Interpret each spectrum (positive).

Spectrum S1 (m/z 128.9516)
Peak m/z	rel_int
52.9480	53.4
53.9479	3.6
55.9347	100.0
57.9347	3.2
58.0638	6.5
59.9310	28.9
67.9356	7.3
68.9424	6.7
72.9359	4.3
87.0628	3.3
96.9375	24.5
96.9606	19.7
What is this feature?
Likely inorganic or metal-containing ion.

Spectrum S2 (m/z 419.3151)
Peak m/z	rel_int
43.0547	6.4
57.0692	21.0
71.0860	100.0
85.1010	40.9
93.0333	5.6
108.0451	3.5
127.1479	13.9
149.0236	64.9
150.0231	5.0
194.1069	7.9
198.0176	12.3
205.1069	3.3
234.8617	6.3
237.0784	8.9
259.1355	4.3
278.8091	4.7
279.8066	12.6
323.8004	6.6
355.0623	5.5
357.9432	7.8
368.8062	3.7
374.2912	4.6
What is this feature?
Ranked ion formulas (unconfirmed): C26H43O4+ (score 0.79, explains 53%). Top candidate: [M+H]+ of C26H42O4. Assuming C26H43O4+: assigned ions: 149.0236 C8H5O3+, 127.1479 C9H19+, 93.0333 C6H5O+, 85.1010 C6H13+, 71.0860 C5H11+, 57.0692 C4H9+, 43.0547 C3H7+. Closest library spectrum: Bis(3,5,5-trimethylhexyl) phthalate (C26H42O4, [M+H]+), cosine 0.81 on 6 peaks; too weak to name it.

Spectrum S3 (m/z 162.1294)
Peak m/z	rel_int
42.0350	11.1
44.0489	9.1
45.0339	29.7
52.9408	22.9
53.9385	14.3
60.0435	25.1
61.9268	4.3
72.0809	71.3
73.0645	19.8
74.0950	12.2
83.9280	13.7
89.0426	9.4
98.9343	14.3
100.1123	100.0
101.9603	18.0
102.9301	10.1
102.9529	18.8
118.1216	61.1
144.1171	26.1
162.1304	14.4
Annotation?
By mass alone: 100.1123 C6H14N+, 72.0809 C4H10N+, 44.0489 C2H6N+. Formula: undetermined. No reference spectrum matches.

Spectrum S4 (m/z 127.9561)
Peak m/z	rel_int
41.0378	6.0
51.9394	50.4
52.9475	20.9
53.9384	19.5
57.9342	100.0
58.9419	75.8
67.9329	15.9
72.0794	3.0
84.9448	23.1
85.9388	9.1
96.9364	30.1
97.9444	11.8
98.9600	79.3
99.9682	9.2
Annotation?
Likely inorganic or metal-containing ion.

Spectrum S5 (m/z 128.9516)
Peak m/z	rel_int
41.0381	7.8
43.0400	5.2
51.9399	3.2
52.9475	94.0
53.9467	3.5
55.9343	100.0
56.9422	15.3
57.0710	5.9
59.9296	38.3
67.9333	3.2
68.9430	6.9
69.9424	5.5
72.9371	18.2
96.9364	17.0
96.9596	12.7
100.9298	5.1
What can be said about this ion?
Likely inorganic or metal-containing ion.

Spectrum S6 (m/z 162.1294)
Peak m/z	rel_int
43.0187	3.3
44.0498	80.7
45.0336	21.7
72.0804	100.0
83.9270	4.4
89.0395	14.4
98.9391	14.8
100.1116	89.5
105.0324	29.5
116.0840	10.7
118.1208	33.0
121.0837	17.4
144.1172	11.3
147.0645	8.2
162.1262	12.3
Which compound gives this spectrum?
By mass alone: 100.1116 C6H14N+, 72.0804 C4H10N+, 44.0498 C2H6N+. Formula: undetermined. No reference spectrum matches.

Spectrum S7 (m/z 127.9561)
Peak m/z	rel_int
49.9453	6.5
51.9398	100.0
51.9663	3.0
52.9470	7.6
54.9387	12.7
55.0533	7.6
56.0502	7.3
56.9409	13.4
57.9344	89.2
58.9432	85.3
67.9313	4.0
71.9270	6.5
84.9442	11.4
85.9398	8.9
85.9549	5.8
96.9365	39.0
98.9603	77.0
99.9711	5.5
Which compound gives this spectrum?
Likely inorganic or metal-containing ion.

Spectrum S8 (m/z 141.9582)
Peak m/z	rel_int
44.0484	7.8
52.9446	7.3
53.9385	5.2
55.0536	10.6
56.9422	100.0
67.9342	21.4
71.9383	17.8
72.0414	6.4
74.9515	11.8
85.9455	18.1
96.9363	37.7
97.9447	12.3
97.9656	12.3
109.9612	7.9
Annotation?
Likely inorganic or metal-containing ion.

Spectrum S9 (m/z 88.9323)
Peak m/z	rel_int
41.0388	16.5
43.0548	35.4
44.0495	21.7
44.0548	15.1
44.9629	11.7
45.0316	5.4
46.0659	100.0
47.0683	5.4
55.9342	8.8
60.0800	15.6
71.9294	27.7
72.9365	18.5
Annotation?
Probably not a sample metabolite as such: iron adduct ion, FeHO2+.

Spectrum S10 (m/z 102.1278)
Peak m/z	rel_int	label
41.0396	5.9
44.0503	21.0	C2H6N+ loss of C4H10
46.0657	44.1	C2H8N+ loss of C4H8
57.0702	6.6	C4H9+ loss of C2H7N
58.0662	100.0
59.0739	3.4
72.0812	21.2	C4H10N+ loss of C2H6
73.9384	7.6
74.0970	48.2	C4H12N+ loss of C2H4
102.1277	53.0	precursor
Annotation?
Ion formula C6H16N+; adduct and structure open.

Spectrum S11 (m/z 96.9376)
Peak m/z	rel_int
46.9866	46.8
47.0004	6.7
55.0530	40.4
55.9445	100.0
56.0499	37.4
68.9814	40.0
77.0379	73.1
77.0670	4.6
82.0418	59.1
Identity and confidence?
Formula: undetermined. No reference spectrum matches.

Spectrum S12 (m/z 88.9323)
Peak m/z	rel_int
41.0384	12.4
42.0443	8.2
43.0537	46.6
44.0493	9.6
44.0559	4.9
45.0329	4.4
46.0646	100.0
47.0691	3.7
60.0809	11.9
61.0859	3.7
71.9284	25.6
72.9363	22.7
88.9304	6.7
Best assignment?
Probably not a sample metabolite as such: iron adduct ion, FeHO2+.

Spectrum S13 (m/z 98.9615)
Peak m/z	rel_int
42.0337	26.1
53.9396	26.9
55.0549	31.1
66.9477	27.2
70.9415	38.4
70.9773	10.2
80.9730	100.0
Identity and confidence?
Likely inorganic or metal-containing ion.

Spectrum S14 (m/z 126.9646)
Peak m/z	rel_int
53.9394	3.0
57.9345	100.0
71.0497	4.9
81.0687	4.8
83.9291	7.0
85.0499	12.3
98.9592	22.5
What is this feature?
Likely inorganic or metal-containing ion.

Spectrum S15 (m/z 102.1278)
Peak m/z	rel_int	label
41.0385	17.2	C3H5+ loss of C3H11N
44.0496	14.3	C2H6N+ loss of C4H10
46.0652	60.4	C2H8N+ loss of C4H8
58.0648	100.0	C3H8N+ loss of C3H8
60.9505	3.6
72.0804	10.9	C4H10N+ loss of C2H6
74.0959	53.2	C4H12N+ loss of C2H4
102.1273	46.6	precursor
Best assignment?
Likely Triethylamine, CCN(CC)CC (C6H15N, [M+H]+). Class: Organonitrogen compounds.
Possible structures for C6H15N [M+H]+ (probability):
Triethylamine, CCN(CC)CC: 80%
not listed: 20%

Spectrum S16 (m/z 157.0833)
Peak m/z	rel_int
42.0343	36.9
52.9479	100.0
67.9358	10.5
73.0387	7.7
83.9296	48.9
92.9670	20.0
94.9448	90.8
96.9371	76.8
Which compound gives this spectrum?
Likely inorganic or metal-containing ion.

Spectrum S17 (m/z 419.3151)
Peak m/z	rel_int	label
43.0544	4.8	C3H7+
46.0635	7.9
57.0701	100.0	C4H9+
71.0862	46.2	C5H11+
85.1023	16.7
144.1712	6.7
149.0223	59.2	C8H5O3+
167.0328	4.3	C8H7O4+
217.9661	5.0
238.9015	7.9
250.1790	3.6
294.8340	3.6
349.1976	7.3
354.8203	11.4
355.0676	6.1
368.7960	3.6
Which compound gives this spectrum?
Tentative composition C26H43O4+. This spectrum alone may not be enough to confirm it.

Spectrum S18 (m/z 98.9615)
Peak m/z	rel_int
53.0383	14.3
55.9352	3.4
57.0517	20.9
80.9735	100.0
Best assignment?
Likely inorganic or metal-containing ion. This scan alone may not settle the call.

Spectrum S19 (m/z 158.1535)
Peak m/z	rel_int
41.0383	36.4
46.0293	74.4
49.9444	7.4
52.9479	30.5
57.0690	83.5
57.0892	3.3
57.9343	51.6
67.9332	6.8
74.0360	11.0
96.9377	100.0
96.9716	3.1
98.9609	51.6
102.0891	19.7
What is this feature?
C9H20NO+; most likely C9H19NO as [M+H]+. No structure assigned. Much of the strong signal is not assigned to this ion.

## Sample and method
Organism: Homo sapiens
Instrument: 6545 Q-TOF LC/MS
Project: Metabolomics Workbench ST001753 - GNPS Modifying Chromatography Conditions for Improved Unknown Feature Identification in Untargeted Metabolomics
